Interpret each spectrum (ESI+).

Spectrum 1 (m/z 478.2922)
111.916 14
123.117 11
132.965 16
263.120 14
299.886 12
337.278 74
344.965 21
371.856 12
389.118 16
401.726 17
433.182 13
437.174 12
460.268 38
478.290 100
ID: Best ion formula, uncertain: C23H45NO7P+. Some main peaks are unassigned, so the spectrum may be mixed. Retention time: 4.1 min.

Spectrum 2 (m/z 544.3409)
86.097 6 C5H12N+
104.107 30 C5H14NO+
125.000 5
146.979 2
184.074 79 C12H10NO+
185.077 5
337.286 3
439.220 3
483.249 31
484.254 9
516.503 2
526.335 5
542.324 41
544.339 100 C28H51NO7P+ precursor
ID: Probably LPC 20:4, C28H50NO7P, as [M+H]+. Retention time: 4.2 min.

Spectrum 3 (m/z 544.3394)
104.108 27 C5H14NO+
105.111 2
124.999 4 C2H6O4P+
146.980 3
184.074 62 C12H10NO+
185.079 4
186.078 2
258.112 3 C15H16NO3+
483.250 12
484.244 3
507.502 2
526.334 5
542.320 21
544.340 100 C28H51NO7P+ precursor
ID: Probably LPC 20:4, C28H50NO7P, as [M+H]+. Retention time: 4.2 min.

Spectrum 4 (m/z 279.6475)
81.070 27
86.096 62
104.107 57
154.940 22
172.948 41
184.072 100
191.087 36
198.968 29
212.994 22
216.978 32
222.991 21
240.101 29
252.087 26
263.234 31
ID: Formula: undetermined. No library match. Retention time: 4.2 min.

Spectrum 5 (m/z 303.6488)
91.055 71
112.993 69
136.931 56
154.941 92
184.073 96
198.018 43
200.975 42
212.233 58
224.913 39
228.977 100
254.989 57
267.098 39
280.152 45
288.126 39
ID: Formula: undetermined. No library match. Retention time: 4.2 min.

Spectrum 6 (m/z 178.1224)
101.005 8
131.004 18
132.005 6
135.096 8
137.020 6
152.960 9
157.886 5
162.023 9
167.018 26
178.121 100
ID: Best ion formula, uncertain: C11H16NO+. This scan alone may not settle the call. Retention time: 4.2 min.

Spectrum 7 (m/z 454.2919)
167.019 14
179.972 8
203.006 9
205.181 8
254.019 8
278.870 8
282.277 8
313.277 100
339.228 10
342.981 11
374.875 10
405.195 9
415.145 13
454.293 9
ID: The ion is C21H45NO7P+. Some main peaks are unassigned, so the spectrum may be mixed. Retention time: 4.2 min.

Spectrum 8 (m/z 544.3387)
104.107 41 C5H14NO+
124.999 8 C2H6O4P+
146.983 8 C4H4O4P+
184.074 70
483.254 12
484.250 7
498.500 5
507.501 8
518.997 5
526.330 9 C28H49NO6P+
526.502 5
541.312 5
542.318 24
544.341 100 C28H51NO7P+ precursor
ID: A weak lead: LPC 20:4, C28H50NO7P, [M+H]+. Retention time: 4.3 min.

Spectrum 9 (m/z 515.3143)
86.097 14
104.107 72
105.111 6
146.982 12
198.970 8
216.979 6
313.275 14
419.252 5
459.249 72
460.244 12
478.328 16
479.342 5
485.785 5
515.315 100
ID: Neutral losses: C4H8 to 459.249. Formula: undetermined. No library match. Retention time: 4.5 min.

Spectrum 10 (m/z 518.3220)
86.097 7 C5H12N+
104.107 25 C5H14NO+
146.982 6 C2H5NaO4P+
184.073 3
192.958 2
313.275 6
314.280 2
459.159 2
459.249 49 C21H41NaO7P+
460.251 11
515.316 26
515.816 20
516.317 7
518.321 100 C24H50NNaO7P+ precursor
ID: Probably LPC 16:0, C24H50NO7P, as [M+Na]+. Retention time: 4.5 min.

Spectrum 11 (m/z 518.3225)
104.107 43 C5H14NO+
105.111 7
146.982 11 C2H5NaO4P+
184.074 8 C12H10NO+
313.272 11 C19H37O3+
459.249 62 C21H41NaO7P+
460.247 19
467.206 4
478.326 3
486.293 4 C23H46NNaO6P+
515.313 17
515.815 16
516.317 3
518.322 100
ID: Probably LPC 16:0, C24H50NO7P, as [M+Na]+. Retention time: 4.5 min.

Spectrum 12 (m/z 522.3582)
104.106 25 C5H14NO+
184.022 4
184.074 82
185.079 6
208.964 3
321.927 5
340.257 3
460.262 5
474.840 3
507.499 8
518.463 4
520.269 4
520.332 4
522.352 100 C26H53NO7P+ precursor
ID: Best ion formula, uncertain: C26H53NO7P+. Class: Glycerophospholipids. Retention time: 4.7 min.

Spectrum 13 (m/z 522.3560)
104.108 21
125.001 2
166.062 2
184.075 47 C12H10NO+
185.073 3
339.288 3 C21H39O3+
445.267 1
448.049 1
476.514 1
498.493 1
504.337 5
507.507 1
522.356 100 C26H53NO7P+ precursor
ID: The ion is C26H53NO7P+. Class: Glycerophospholipids. This scan alone may not settle the call. Retention time: 4.7 min.

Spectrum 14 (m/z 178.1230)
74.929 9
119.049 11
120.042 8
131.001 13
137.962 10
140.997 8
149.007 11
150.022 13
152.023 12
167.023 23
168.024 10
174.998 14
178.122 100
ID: Best ion formula, uncertain: C11H16NO+. This scan alone may not settle the call. Retention time: 4.8 min.

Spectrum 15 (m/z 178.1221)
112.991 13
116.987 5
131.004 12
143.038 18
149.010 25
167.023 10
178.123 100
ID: Best ion formula, uncertain: C11H16NO+. Retention time: 4.8 min.

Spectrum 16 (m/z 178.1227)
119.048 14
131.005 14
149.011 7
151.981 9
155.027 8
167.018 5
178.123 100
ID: Best ion formula, uncertain: C11H16NO+. Retention time: 5.0 min.

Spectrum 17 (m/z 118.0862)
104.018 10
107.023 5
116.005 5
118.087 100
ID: Best ion formula, uncertain: C5H12NO2+. Retention time: 5.1 min.

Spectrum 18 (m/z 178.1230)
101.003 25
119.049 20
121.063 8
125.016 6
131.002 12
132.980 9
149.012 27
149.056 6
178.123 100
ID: Best ion formula, uncertain: C11H16NO+. This scan alone may not settle the call. Retention time: 5.1 min.

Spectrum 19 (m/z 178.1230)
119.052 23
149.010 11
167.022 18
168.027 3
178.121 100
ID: Best ion formula, uncertain: C11H16NO+. This scan alone may not settle the call. Retention time: 5.2 min.

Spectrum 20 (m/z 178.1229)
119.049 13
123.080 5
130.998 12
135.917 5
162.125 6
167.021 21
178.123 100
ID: Best ion formula, uncertain: C11H16NO+. Retention time: 5.3 min.

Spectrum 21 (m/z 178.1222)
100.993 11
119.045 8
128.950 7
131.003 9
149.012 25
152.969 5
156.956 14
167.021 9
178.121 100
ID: Best ion formula, uncertain: C11H16NO+. This scan alone may not settle the call. Retention time: 5.4 min.

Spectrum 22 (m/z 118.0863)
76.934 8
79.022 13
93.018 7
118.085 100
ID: Best ion formula, uncertain: C5H12NO2+. Retention time: 5.4 min.

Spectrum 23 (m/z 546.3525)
104.107 19 C5H14NO+
146.986 4
198.966 3
210.976 3
341.314 11
487.281 30 C23H45NaO7P+
488.283 11
489.291 6 C23H47NaO7P+
506.357 4
526.501 5
543.345 8
543.860 8
544.354 3
546.354 100 C26H54NNaO7P+ precursor
ID: Probably LPC 18:0, C26H54NO7P, as [M+Na]+. Retention time: 5.4 min.

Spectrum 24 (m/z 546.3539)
86.096 4 C5H12N+
104.107 26 C5H14NO+
146.982 6 C2H5NaO4P+
184.075 4 C12H10NO+
198.962 3
341.305 4 C21H41O3+
443.266 3
487.280 36 C23H45NaO7P+
488.287 9
506.367 5
526.990 3
543.344 13
543.852 9
546.353 100 C26H54NNaO7P+ precursor
ID: Probably LPC 18:0, C26H54NO7P, as [M+Na]+. Retention time: 5.4 min.

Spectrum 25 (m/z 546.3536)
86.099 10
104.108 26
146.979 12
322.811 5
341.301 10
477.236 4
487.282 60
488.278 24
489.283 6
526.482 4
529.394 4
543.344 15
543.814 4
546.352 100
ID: The ion is C26H54NNaO7P+. This scan alone may not settle the call. Retention time: 5.5 min.

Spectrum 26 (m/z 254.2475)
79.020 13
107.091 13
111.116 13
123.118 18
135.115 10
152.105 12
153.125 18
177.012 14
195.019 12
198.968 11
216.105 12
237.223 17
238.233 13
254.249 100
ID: Formula: undetermined. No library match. Retention time: 5.5 min.

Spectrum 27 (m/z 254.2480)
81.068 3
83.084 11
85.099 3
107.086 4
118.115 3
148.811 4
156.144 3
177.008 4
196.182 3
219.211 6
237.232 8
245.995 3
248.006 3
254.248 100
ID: The ion is C16H32NO+. This scan alone may not settle the call. Retention time: 5.6 min.

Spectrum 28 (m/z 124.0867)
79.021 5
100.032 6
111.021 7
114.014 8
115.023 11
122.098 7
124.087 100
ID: C6H10N3+; most likely C6H9N3 as [M+H]+. No structure assigned. Retention time: 5.8 min.

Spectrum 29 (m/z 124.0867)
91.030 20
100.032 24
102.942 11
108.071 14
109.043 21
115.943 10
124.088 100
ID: Best ion formula, uncertain: C6H10N3+. This scan alone may not settle the call. Retention time: 5.8 min.

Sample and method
Source: Mus musculus
MS platform: Bruker impact HD (Q-TOF)
This injection: time: embryonic day 15.5
Project: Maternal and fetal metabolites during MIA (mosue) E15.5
